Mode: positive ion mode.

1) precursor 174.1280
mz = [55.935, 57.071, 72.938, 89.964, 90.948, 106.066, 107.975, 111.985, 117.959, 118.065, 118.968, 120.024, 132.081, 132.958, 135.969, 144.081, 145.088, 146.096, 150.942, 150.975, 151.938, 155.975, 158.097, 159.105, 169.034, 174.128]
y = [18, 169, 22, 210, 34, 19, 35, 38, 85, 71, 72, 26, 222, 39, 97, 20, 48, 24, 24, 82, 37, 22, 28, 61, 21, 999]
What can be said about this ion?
[M+H]+ of C12H15N, probably 2,2,4-Trimethyl-1,2-dihydroquinoline, CC1=CC(C)(C)Nc2ccccc21. Eluted at 8.5 min.

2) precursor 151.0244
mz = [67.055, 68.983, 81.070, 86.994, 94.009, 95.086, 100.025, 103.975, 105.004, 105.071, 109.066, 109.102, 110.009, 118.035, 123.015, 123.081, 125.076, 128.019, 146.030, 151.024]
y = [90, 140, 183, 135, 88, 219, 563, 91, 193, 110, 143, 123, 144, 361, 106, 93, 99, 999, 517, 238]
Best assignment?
Formula: undetermined. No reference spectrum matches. Eluted at 8.4 min.

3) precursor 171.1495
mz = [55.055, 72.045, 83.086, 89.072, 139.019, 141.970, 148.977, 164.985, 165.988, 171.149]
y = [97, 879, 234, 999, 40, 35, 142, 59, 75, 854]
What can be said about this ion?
Ion C9H19N2O+, likely [M+H]+ of C9H18N2O; structure open. Confidence 0.89. Eluted at 8.4 min.
Chance of each structure for C9H18N2O [M+H]+: 0.23 3-Cyclohexyl-1,1-dimethylurea, CN(C)C(=O)NC1CCCCC1 | 0.77 something else
Peak assignments: 171.149 = C9H19N2O+ precursor | 89.072 = C3H9N2O+ | 83.086 = C6H11+ | 72.045 = C3H6NO+ | 55.055 = C4H7+

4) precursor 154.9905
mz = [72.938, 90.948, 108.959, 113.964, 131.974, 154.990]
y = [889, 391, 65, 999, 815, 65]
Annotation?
Reads as inorganic or metal-containing ion. Confidence 0.80. Eluted at 8.4 min.

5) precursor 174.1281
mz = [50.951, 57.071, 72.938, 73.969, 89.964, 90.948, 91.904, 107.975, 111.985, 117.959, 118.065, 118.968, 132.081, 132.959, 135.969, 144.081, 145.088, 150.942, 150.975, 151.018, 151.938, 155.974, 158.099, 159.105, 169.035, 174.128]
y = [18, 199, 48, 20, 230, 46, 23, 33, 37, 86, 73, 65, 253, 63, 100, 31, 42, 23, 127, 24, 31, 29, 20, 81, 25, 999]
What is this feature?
[M+H]+ of C12H15N, probably 2,2,4-Trimethyl-1,2-dihydroquinoline, CC1=CC(C)(C)Nc2ccccc21. Eluted at 8.4 min.

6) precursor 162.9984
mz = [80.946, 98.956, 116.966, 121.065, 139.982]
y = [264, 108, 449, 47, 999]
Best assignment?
Reads as inorganic or metal-containing ion. Confidence 0.80. Eluted at 8.3 min.

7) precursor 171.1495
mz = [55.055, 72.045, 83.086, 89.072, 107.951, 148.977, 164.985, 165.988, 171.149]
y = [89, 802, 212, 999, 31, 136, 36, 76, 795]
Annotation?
Ion C9H19N2O+, likely [M+H]+ of C9H18N2O; structure open. Confidence 0.89. Eluted at 8.5 min.
Chance of each structure for C9H18N2O [M+H]+: 0.24 3-Cyclohexyl-1,1-dimethylurea, CN(C)C(=O)NC1CCCCC1 | 0.76 something else
Peak assignments: 171.149 = C9H19N2O+ precursor | 89.072 = C3H9N2O+ | 83.086 = C6H11+ | 72.045 = C3H6NO+ | 55.055 = C4H7+

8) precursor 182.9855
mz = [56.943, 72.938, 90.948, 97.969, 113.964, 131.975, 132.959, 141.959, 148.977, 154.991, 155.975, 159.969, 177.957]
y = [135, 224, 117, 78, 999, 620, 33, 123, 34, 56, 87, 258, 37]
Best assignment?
Reads as inorganic or metal-containing ion. Confidence 0.80. Eluted at 8.4 min.

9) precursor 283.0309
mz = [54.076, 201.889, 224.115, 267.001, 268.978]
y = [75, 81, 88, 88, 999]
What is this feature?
Reads as inorganic or metal-containing ion. A better scan would help confirm this. Confidence 0.78. Eluted at 8.4 min.

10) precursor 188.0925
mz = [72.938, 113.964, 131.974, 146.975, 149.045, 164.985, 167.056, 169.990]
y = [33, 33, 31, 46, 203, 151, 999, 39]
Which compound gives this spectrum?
Reads as siloxane background ion. Confidence 0.95. Eluted at 8.4 min.

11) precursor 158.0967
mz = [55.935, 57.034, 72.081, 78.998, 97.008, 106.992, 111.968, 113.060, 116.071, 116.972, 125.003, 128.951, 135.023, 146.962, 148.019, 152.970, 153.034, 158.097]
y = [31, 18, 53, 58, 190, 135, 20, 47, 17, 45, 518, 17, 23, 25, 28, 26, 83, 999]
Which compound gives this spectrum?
Formula: undetermined. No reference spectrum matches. Eluted at 8.4 min.

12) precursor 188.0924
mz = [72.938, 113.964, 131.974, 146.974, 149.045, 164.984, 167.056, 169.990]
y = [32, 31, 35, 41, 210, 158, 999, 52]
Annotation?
Reads as siloxane background ion. Confidence 0.95. Eluted at 8.5 min.

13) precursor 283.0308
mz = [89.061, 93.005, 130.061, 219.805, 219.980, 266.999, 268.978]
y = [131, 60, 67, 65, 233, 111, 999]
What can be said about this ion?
Reads as inorganic or metal-containing ion. A better scan would help confirm this. Confidence 0.78. Eluted at 8.4 min.

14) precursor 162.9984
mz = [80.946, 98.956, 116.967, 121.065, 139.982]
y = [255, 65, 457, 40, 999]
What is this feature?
Reads as inorganic or metal-containing ion. Confidence 0.80. Eluted at 8.4 min.

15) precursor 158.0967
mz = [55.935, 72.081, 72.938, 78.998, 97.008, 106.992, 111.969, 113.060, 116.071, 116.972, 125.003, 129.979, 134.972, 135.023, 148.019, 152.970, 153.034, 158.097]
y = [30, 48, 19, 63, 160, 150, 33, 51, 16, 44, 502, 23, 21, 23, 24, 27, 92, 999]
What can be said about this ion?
Formula: undetermined. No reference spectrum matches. Eluted at 8.5 min.

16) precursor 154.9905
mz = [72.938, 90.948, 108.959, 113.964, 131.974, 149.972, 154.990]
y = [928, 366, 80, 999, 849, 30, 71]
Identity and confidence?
Reads as inorganic or metal-containing ion. Confidence 0.80. Eluted at 8.5 min.

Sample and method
Mass spectrometer: Q Exactive HF
Run type: pooled QC
Dataset: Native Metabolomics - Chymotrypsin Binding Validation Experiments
